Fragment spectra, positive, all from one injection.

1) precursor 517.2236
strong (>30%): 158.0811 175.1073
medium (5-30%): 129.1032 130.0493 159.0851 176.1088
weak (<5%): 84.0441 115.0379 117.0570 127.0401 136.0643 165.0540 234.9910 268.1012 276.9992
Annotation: Fragments with one fitting formula: 158.0811 C7H12NO3+, 130.0493 C5H8NO3+. No confident formula. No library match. Observed at 0.3 min.

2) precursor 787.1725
strong (>30%): 139.0380 [C7H7O3+] 307.0790 [C15H15O7+]
medium (5-30%): 140.0413 151.0390 [C8H7O3+] 163.0372 169.0513 181.0483 [C9H9O4+] 289.0699 [C15H13O6+] 308.0840 309.0856
weak (<5%): 195.0705 313.0551 503.0817
Annotation: Tentative composition C36H35O20+. Observed at 0.7 min.

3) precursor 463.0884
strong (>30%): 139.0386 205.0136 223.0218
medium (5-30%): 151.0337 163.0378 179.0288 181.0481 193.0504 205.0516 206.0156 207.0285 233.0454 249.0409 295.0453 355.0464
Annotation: Ranked ion formulas (unconfirmed): C22H15N4O8+ (score 0.09, explains 100%). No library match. Observed at 1.2 min.

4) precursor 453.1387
strong (>30%): 123.0435 [C7H7O2+] 139.0389 [C7H7O3+]
medium (5-30%): 140.0418 147.0427 [C9H7O2+] 163.0390 [C9H7O3+] 165.0540 [C9H9O3+] 207.0290 [C10H7O5+] 207.0666 221.0435 [C11H9O5+] 267.0484 [C12H11O7+] 291.0826
Annotation: Tentatively Catechin 7-O-glucopyranoside, OCC1OC(Oc2cc(O)c3c(c2)OC(c2ccc(O)c(O)c2)C(O)C3)C(O)C(O)C1O or a related isomer (C21H24O11, [M+H]+). Likely class: Flavonoids. Observed at 2.7 min.
Ranked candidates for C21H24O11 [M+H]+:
  Catechin 7-O-glucopyranoside, OCC1OC(Oc2cc(O)c3c(c2)OC(c2ccc(O)c(O)c2)C(O)C3)C(O)C(O)C1O 41%
  Catechin-5-O-glucoside, OCC1OC(Oc2cc(O)cc3c2CC(O)C(c2ccc(O)c(O)c2)O3)C(O)C(O)C1O 17%
  Catechin 4'-O-glucopyranoside, OCC1OC(Oc2ccc(C3Oc4cc(O)cc(O)c4CC3O)cc2O)C(O)C(O)C1O 7%
  Catechin 3'-glucoside, OCC1OC(Oc2cc(C3Oc4cc(O)cc(O)c4CC3O)ccc2O)C(O)C(O)C1O 5%
  other 30%

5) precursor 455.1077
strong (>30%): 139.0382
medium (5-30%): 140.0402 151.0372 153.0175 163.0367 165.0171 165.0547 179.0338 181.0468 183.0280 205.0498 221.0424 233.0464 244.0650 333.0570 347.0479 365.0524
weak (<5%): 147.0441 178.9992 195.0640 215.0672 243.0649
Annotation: Ranked ion formulas (unconfirmed): C14H23N4O11S+ (score 0.12, explains 100%). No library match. Observed at 3.1 min.

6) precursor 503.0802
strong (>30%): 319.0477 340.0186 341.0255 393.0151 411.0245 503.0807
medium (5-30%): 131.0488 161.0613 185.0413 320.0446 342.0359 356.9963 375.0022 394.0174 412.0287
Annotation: Ion formula C21H20NaO13+; adduct and structure open. Observed at 3.6 min.

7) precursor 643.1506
strong (>30%): 303.0503 [C15H11O7+] 319.0453 [C15H11O8+]
medium (5-30%): 219.0183 255.0641 [C15H11O4+] 304.0535 320.0484 325.0577 365.0804 406.0836 481.0992
weak (<5%): 139.0403 237.0302 291.0415 305.0515 321.0518 377.0199 383.0869 419.0255 509.1262
Annotation: Likely formula C27H30O18 ([M+H]+, ion C27H31O18+). Likely class: Flavonoids. Observed at 3.6 min.

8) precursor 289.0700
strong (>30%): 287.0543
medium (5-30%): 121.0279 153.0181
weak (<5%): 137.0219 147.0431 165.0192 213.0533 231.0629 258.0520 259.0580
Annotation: Likely calcium adduct ion: CaC9H17N2O6+. Observed at 3.9 min.

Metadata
Source given for the study: food metagenome
Instrument: maXis
Extract: ethanol
Method: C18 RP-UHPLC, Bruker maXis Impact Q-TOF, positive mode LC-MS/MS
Material: food and beverage
Dataset: Global Foodomics dataset 3500
Keywords: food
